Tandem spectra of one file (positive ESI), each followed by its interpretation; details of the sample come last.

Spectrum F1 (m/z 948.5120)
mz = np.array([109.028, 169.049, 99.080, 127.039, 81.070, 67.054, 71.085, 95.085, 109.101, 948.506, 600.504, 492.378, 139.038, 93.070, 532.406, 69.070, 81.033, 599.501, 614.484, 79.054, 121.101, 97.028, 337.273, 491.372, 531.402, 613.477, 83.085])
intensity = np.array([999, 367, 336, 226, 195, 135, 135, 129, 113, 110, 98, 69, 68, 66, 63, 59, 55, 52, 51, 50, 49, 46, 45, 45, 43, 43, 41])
Fragments with one fitting formula: 169.049 C8H9O4+, 139.038 C7H7O3+, 127.039 C6H7O3+, 109.101 C8H13+, 109.028 C6H5O2+, 99.080 C6H11O+, 95.085 C7H11+, 93.070 C7H9+, 81.070 C6H9+, 81.033 C5H5O+, 71.085 C5H11+, 69.070 C5H9+, 67.054 C5H7+. RT 9.0 min.

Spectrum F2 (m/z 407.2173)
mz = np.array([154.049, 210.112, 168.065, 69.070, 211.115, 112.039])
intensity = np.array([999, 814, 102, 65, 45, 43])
Fragments with one fitting formula: 168.065 C8H10NO3+, 154.049 C7H8NO3+, 69.070 C5H9+. Tentative formulas, best first: C21H31N2O6+ (score 0.15, explains 91%). RT 8.9 min.

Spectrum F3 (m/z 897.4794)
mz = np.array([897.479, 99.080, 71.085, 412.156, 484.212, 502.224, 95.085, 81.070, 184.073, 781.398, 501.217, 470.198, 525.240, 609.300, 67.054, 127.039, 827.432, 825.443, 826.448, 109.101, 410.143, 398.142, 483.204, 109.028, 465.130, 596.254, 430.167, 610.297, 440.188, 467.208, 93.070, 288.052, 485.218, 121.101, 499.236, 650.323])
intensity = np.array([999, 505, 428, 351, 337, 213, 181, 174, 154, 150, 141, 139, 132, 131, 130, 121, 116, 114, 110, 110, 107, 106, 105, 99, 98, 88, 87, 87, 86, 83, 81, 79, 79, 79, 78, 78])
Fragments with one fitting formula: 127.039 C6H7O3+, 121.101 C9H13+, 109.101 C8H13+, 109.028 C6H5O2+, 99.080 C6H11O+, 95.085 C7H11+, 93.070 C7H9+, 81.070 C6H9+, 71.085 C5H11+, 67.054 C5H7+. RT 9.1 min.

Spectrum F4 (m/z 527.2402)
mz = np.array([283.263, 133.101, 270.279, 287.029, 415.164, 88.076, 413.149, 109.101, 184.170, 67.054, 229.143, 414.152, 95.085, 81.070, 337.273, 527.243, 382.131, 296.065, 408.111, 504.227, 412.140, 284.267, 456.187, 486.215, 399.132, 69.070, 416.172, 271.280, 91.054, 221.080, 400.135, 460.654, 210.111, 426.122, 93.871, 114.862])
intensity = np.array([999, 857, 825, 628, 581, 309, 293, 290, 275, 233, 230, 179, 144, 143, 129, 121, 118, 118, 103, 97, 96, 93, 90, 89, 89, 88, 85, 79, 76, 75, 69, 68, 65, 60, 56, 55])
Fragments with one fitting formula: 133.101 C10H13+, 109.101 C8H13+, 95.085 C7H11+, 91.054 C7H7+, 88.076 C4H10NO+, 81.070 C6H9+, 69.070 C5H9+, 67.054 C5H7+. Tentative formulas, best first: C25H39N2O8S+ (score 0.21, explains 84%). RT 8.9 min.

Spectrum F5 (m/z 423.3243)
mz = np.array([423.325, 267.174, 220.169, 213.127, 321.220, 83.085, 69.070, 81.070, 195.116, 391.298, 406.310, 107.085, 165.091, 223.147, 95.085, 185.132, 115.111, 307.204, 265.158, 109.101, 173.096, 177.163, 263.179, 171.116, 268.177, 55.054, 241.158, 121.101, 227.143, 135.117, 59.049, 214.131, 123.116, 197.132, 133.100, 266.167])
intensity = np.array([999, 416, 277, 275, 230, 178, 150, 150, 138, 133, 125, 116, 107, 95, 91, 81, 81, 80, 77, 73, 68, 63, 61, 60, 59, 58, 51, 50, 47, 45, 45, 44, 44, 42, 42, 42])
Tentative composition C29H43O2+. RT 9.1 min.
Fragment ions: 423.325: C29H43O2+ precursor; 391.298: C28H39O+ loss of CH4O; 321.220: C23H29O+ loss of C6H14O; 307.204: C22H27O+ loss of C7H16O; 267.174: C19H23O+ loss of C10H20O; 266.167: C19H22O+•; 265.158: C19H21O+ loss of C10H22O; 263.179: C20H23+ loss of C9H20O2; 241.158: C17H21O+ loss of C12H22O; 227.143: C16H19O+ loss of C13H24O; 223.147: C17H19+; 213.127: C15H17O+; 197.132: C15H17+; 195.116: C15H15+; 185.132: C14H17+; 177.163: C13H21+; 173.096: C12H13O+; 171.116: C13H15+; 165.091: C10H13O2+; 135.117: C10H15+; 133.100: C10H13+; 123.116: C9H15+; 121.101: C9H13+; 115.111: C7H15O+; 109.101: C8H13+; 107.085: C8H11+; 95.085: C7H11+; 83.085: C6H11+; 81.070: C6H9+; 69.070: C5H9+; 59.049: C3H7O+; 55.054: C4H7+

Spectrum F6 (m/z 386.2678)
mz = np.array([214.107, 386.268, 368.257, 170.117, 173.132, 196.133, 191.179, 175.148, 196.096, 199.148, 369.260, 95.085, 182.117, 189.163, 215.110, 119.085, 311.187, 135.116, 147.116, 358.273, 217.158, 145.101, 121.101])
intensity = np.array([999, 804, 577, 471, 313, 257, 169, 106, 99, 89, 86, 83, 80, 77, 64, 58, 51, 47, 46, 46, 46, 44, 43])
C24H36NO3+; most likely C24H35NO3 as [M+H]+. No structure assigned. RT 9.1 min.
Fragment ions: 386.268: C24H36NO3+ precursor; 368.257: C24H34NO2+ loss of H2O; 358.273: C23H36NO2+ loss of CO; 217.158: C15H21O+ loss of C9H15NO2; 199.148: C15H19+ loss of C9H17NO3; 196.133: C11H18NO2+ loss of C13H18O; 196.096: C10H14NO3+ loss of C14H22; 191.179: C14H23+ loss of C10H13NO3; 189.163: C14H21+ loss of C10H15NO3; 182.117: C10H16NO2+; 175.148: C13H19+; 173.132: C13H17+; 170.117: C9H16NO2+; 147.116: C11H15+; 145.101: C11H13+; 135.116: C10H15+; 121.101: C9H13+; 119.085: C9H11+; 95.085: C7H11+

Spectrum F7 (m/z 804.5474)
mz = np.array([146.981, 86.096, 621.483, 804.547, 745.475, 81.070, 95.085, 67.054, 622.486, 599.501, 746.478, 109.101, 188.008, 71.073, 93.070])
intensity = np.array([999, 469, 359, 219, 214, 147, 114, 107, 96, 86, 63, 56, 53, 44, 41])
Tentatively the lipid PC 36:4 (C44H80NO8P, [M+Na]+). RT 9.1 min.
Fragment ions: 804.547: C44H80NNaO8P+ precursor; 745.475: C41H71NaO8P+ loss of C3H9N; 188.008: C4H8NNaO4P+; 146.981: C2H5NaO4P+; 109.101: C8H13+; 95.085: C7H11+; 93.070: C7H9+; 86.096: C5H12N+; 81.070: C6H9+; 67.054: C5H7+

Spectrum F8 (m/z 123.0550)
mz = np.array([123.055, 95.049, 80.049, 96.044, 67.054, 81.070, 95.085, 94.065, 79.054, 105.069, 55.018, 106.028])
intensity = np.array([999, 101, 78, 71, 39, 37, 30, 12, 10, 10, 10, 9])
Composition C6H7N2O+; not identified further. RT 9.0 min.

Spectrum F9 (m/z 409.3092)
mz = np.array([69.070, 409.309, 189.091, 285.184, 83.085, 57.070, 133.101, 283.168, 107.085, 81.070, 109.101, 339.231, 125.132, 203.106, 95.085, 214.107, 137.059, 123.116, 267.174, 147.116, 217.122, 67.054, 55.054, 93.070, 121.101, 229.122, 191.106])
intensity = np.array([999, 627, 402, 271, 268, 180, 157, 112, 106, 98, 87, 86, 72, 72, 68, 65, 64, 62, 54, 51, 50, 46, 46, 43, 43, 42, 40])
C28H41O2+; most likely C28H40O2 as [M+H]+. No structure assigned. Class: Steroids and steroid derivatives. RT 9.0 min.
Possible structures for C28H40O2 [M+H]+ (probability): ganodesterone, CC(C)C(C)C=CC(C)C1CCC2C3=CC(=O)C4=CC(=O)CCC4(C)C3CCC21C 0.14; CC(C)C(C)C=CC(C)C1CCC2C3=C(CCC21C)C1(C)CCC(=O)CC1=CC3=O (in silico) 0.10; none of these 0.76
Fragment ions: 409.309: C28H41O2+ precursor; 339.231: C23H31O2+ loss of C5H10; 285.184: C19H25O2+ loss of C9H16; 283.168: C19H23O2+ loss of C9H18; 267.174: C19H23O+ loss of C9H18O; 229.122: C15H17O2+ loss of C13H24; 217.122: C14H17O2+ loss of C14H24; 203.106: C13H15O2+; 191.106: C12H15O2+; 189.091: C12H13O2+; 147.116: C11H15+; 137.059: C8H9O2+; 133.101: C10H13+; 125.132: C9H17+; 123.116: C9H15+; 121.101: C9H13+; 109.101: C8H13+; 107.085: C8H11+; 95.085: C7H11+; 93.070: C7H9+; 83.085: C6H11+; 81.070: C6H9+; 69.070: C5H9+; 67.054: C5H7+; 57.070: C4H9+; 55.054: C4H7+

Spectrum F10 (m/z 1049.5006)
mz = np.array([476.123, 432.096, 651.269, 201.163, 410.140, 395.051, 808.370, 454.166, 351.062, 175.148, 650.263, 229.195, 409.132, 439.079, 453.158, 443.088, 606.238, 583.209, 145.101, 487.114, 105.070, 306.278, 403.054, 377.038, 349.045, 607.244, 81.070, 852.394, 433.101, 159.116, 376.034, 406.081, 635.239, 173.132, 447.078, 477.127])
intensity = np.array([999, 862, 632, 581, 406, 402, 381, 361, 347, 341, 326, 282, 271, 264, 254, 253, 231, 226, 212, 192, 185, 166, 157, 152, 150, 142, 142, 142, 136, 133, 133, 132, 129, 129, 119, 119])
Fragments with one fitting formula: 173.132 C13H17+, 159.116 C12H15+, 145.101 C11H13+, 105.070 C8H9+, 81.070 C6H9+. RT 9.0 min.

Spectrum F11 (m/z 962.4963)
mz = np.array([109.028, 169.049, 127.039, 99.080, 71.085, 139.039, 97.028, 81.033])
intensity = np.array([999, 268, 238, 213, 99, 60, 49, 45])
Tentative composition C46H76NO20+. RT 8.9 min.
Fragment ions: 169.049: C8H9O4+; 139.039: C7H7O3+; 127.039: C6H7O3+; 109.028: C6H5O2+; 99.080: C6H11O+; 97.028: C5H5O2+; 81.033: C5H5O+; 71.085: C5H11+

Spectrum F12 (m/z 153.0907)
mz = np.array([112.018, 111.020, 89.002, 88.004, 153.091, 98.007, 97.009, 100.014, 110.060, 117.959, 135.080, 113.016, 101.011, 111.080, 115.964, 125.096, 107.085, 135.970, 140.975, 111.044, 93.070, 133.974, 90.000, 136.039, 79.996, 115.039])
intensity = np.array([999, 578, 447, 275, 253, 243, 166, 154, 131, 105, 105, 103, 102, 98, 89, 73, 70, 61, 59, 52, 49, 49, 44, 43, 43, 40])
Composition C9H13O2+; not identified further. A better scan would help confirm this. Much of the strong signal is not assigned to this ion. RT 9.1 min.

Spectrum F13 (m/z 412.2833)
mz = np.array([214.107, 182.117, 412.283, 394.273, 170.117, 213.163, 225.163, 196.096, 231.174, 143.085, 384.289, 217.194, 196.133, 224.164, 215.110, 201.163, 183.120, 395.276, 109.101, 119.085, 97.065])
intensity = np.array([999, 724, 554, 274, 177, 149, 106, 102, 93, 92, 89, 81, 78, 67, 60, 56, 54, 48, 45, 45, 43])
Composition C26H38NO3+; not identified further. Class: Prenol lipids. RT 9.2 min.
Fragment ions: 412.283: C26H38NO3+ precursor; 394.273: C26H36NO2+ loss of H2O; 384.289: C25H38NO2+ loss of CO; 231.174: C16H23O+ loss of C10H15NO2; 225.163: C17H21+ loss of C9H17NO3; 224.164: C13H22NO2+ loss of C13H16O; 217.194: C16H25+ loss of C10H13NO3; 213.163: C16H21+ loss of C10H17NO3; 201.163: C15H21+; 196.133: C11H18NO2+; 196.096: C10H14NO3+; 182.117: C10H16NO2+; 170.117: C9H16NO2+; 143.085: C11H11+; 119.085: C9H11+; 109.101: C8H13+; 97.065: C6H9O+

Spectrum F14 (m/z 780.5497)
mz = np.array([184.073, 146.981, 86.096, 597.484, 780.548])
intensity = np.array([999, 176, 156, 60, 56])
Likely the lipid PC 36:5 (C44H78NO8P, [M+H]+). RT 8.8 min.
Fragment ions: 780.548: C44H79NO8P+ precursor; 597.484: C32H70O7P+ loss of C12H9NO; 184.073: C5H15NO4P+; 86.096: C5H12N+

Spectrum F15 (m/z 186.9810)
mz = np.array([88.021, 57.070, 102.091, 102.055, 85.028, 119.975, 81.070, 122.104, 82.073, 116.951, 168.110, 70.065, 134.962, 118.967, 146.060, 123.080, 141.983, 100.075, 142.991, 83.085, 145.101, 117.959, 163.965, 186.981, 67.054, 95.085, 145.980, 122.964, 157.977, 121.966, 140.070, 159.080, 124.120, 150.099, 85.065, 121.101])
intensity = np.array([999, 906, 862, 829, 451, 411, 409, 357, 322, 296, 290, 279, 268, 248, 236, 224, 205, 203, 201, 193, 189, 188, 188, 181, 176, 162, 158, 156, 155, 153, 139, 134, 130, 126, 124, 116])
Mass differences fit CO2 to 142.991, CH2O2 + H2O to 122.964. RT 9.1 min.

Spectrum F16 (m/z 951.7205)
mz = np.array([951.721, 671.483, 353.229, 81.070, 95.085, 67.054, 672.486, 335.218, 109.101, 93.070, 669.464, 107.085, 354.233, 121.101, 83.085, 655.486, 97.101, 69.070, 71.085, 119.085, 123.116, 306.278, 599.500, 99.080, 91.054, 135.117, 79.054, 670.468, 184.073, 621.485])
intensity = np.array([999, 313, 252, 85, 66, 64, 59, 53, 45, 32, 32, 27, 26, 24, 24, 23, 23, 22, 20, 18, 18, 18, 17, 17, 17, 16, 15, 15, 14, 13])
Tentative composition C57H100NaO9+. RT 9.0 min.
Fragment ions: 951.721: C57H100NaO9+ precursor; 671.483: C39H68NaO7+; 353.229: C18H34NaO5+; 335.218: C18H32NaO4+; 135.117: C10H15+; 123.116: C9H15+; 121.101: C9H13+; 119.085: C9H11+; 109.101: C8H13+; 107.085: C8H11+; 99.080: C6H11O+; 97.101: C7H13+; 95.085: C7H11+; 93.070: C7H9+; 91.054: C7H7+; 83.085: C6H11+; 81.070: C6H9+; 79.054: C6H7+; 71.085: C5H11+; 69.070: C5H9+; 67.054: C5H7+

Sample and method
MS platform: Q Exactive
Study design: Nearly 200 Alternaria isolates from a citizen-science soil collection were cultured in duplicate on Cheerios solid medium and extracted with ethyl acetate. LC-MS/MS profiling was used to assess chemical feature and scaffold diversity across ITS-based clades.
Run type: pooled QC
Method: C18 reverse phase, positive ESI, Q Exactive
Data set: Chemical and Genetic Fungal Diversity
